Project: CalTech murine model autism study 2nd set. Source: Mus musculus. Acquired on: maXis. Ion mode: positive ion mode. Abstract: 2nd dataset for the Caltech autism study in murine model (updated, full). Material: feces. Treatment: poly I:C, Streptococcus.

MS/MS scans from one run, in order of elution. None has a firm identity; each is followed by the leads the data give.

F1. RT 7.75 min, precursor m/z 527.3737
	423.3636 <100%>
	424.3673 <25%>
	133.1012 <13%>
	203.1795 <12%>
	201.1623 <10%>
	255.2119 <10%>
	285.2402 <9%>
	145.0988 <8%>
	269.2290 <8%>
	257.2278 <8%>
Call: Tentative composition C33H51O5+.

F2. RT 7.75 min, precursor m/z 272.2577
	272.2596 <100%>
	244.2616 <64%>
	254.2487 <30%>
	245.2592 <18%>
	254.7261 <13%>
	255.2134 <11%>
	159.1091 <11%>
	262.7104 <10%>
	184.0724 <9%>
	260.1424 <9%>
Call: Ion formula C16H34NO2+; adduct and structure open.

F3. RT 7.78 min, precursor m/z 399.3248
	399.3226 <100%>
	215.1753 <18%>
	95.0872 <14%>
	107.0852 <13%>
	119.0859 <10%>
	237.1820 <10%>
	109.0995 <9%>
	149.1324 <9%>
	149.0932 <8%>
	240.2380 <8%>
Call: Low-mass fragments fit 149.1324 C11H17+, 119.0859 C9H11+, 107.0852 C8H11+. No formula scored well. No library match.

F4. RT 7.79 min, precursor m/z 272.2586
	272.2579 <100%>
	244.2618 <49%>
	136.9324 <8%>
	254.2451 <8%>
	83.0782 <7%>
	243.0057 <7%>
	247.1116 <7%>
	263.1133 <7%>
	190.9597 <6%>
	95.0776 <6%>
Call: Tentative composition C16H34NO2+.

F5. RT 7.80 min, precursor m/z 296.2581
	278.2477 <100%> <C18H32NO+>
	296.2588 <33%> <precursor>
	279.2517 <18%>
	250.2568 <9%>
	275.1299 <6%>
	280.2527 <4%>
Call: Ion formula C18H34NO2+; adduct and structure open. A better scan would help confirm this.

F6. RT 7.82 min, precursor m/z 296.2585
	278.2471 <100%> <C18H32NO+>
	296.2562 <34%> <precursor>
	279.2518 <14%>
	250.2521 <11%> <C17H32N+>
	228.9766 <7%>
	136.9301 <6%>
	275.1325 <5%>
	263.1237 <5%>
	246.9934 <5%>
	272.1321 <4%>
Call: Tentative composition C18H34NO2+.

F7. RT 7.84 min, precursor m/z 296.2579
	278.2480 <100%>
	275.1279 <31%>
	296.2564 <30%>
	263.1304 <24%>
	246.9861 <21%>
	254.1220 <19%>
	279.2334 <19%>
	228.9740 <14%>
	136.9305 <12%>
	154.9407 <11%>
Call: Ion formula C18H34NO2+; adduct and structure open.

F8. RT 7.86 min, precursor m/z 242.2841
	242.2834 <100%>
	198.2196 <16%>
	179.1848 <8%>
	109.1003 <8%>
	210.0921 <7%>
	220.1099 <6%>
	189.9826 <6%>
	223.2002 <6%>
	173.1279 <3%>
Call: Tentative composition C16H36N+.

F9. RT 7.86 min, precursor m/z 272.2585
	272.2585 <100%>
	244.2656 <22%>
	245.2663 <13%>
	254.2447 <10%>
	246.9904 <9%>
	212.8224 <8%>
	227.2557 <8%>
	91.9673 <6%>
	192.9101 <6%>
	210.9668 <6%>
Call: Tentative composition C16H34NO2+.

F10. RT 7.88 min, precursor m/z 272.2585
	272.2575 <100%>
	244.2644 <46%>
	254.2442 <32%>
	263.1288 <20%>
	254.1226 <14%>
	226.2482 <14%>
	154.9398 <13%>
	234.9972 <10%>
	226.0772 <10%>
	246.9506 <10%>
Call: Ion formula C16H34NO2+; adduct and structure open.

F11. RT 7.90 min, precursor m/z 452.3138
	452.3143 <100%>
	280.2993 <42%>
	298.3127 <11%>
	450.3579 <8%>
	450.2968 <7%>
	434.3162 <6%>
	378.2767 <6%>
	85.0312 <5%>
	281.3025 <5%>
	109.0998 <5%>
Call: Tentative composition C22H47NO6P+.

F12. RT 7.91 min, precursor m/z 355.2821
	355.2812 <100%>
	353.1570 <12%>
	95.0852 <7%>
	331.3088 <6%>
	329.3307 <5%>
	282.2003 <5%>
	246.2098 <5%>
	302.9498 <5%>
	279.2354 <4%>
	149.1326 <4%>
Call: Low-mass fragments fit 149.1326 C11H17+, 95.0852 C7H11+. No formula scored well. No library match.

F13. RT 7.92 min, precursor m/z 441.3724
	441.3717 <100%> <precursor>
	423.3603 <43%> <C30H47O+>
	247.2033 <21%>
	175.1463 <14%>
	133.1003 <14%> <C10H13+>
	193.1594 <14%>
	135.1173 <13%> <C10H15+>
	207.1739 <13%> <C14H23O+>
	203.1790 <11%> <C15H23+>
	424.3660 <10%>
Call: Ion formula C30H49O2+; adduct and structure open. A better scan would help confirm this.
Ranked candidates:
Soyaspongenol C, CC1(C)C=CC2(C)CCC3(C)C(=CCC4C5(C)CCC(O)C(C)(CO)C5CCC43C)C2C1 as [M+H]+ (5%)
soyasapogenol B, CC1(C)CC(O)C2(C)CCC3(C)C(=CCC4C5(C)CCC(O)C(C)(CO)C5CCC43C)C2C1 as [M+H-H2O]+ (5%)
something else (90%)

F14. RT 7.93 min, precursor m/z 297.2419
	279.2307 <100%> <C18H31O2+>
	280.2340 <25%>
	297.2444 <25%> <precursor>
	99.0799 <20%> <C6H11O+>
	147.1167 <20%> <C11H15+>
	95.0852 <14%> <C7H11+>
	261.2176 <13%>
	181.1584 <11%> <C12H21O+>
	109.0997 <9%>
	165.1302 <9%>
Call: Ion formula C18H33O3+; adduct and structure open. A better scan would help confirm this.

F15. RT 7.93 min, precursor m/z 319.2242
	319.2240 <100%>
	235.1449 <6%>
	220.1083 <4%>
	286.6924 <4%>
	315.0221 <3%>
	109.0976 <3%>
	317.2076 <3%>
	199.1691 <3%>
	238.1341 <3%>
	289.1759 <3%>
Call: Ion formula C18H32NaO3+; adduct and structure open. This ion alone may not settle the call.
